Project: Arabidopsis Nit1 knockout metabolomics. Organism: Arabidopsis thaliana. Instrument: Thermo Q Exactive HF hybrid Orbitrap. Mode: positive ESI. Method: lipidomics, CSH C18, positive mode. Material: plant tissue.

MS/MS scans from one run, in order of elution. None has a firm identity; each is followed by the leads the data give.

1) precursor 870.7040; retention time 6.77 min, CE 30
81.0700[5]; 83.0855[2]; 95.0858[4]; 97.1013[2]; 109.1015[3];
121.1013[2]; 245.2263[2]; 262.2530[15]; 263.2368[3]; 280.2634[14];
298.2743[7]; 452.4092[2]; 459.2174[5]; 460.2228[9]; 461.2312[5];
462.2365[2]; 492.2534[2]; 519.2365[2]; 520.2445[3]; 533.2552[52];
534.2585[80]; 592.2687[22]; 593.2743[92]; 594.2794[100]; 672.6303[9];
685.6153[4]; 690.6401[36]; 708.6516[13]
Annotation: Mass differences fit C6H12O6 to 690.6401. Assigned ions: 708.6516 C44H86NO5+, 690.6401 C44H84NO4+, 280.2634 C18H34NO+, 262.2530 C18H32N+. Tentative composition C50H96NO10+. Some main peaks are unassigned, so the spectrum may be mixed. The spectrum may be mixed.

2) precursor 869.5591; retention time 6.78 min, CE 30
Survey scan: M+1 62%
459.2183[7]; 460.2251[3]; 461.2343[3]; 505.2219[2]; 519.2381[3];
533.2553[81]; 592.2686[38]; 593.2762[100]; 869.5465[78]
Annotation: Fragments: 593.2762 C35H37N4O5+, 533.2553 C33H33N4O3+. Tentative composition C55H73N4O5+.
Candidates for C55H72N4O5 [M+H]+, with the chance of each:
  C=Cc1c(C)c2cc3nc(c4c5[nH]c(cc6nc(cc1[nH]2)C(C)=C6CC)c(C)c5C(=O)C4C(=O)OC)C(CCC(=O)OCC=C(C)CCC=C(C)CCCC(C)CCCC(C)C)C3C (in silico) 13%
  none of these 87%

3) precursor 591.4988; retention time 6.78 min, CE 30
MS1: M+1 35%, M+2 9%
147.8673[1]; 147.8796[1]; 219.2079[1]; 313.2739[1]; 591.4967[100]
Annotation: Tentative composition C35H68NaO5+.

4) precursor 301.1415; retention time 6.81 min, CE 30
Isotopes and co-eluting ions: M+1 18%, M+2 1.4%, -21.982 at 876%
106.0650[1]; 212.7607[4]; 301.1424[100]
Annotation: Ion formula C16H22NaO4+; adduct and structure open. Another ion of the same compound would help confirm this.

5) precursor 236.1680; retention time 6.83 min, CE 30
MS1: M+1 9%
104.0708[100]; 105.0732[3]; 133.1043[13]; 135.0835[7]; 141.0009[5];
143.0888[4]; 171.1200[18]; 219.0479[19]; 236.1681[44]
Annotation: Formula candidates: C11H26NO2S+ 0.80. Assuming C11H26NO2S+: fragments: 171.1200 C10H19S+, 143.0888 C8H15S+, 135.0835 C6H15OS+, 133.1043 C7H17S+, 104.0708 C4H10NO2+.

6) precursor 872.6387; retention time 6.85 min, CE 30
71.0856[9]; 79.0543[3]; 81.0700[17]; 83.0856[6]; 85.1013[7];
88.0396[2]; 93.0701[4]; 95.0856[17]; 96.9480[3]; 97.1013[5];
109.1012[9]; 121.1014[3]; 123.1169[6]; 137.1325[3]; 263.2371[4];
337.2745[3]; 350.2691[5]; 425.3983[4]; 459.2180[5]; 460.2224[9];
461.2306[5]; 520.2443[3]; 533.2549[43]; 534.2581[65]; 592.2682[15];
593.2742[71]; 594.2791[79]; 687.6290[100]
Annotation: Fragment formulas: 687.6290 C45H83O4+, 109.1012 C8H13+, 95.0856 C7H11+, 85.1013 C6H13+, 81.0700 C6H9+, 71.0856 C5H11+. Tentative composition C48H91NO10P+. The spectrum may be mixed.

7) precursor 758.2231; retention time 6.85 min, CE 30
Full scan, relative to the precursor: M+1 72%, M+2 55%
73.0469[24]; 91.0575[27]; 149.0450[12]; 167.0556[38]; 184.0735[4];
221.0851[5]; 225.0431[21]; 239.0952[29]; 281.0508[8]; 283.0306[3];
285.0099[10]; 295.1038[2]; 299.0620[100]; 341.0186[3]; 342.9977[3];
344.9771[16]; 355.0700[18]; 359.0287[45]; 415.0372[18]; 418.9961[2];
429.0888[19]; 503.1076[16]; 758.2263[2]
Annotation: Reads as siloxane background ion.

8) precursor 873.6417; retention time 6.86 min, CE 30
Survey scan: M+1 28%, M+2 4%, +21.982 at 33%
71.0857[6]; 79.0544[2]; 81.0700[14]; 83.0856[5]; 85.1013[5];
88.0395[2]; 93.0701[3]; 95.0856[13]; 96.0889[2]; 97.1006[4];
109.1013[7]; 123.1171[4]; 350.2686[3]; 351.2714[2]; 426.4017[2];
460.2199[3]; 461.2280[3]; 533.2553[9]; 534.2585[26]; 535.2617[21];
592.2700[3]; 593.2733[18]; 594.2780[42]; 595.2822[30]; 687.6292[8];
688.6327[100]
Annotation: Tentative composition C48H91NO10P+. The selected precursor is its M+1 isotope peak.
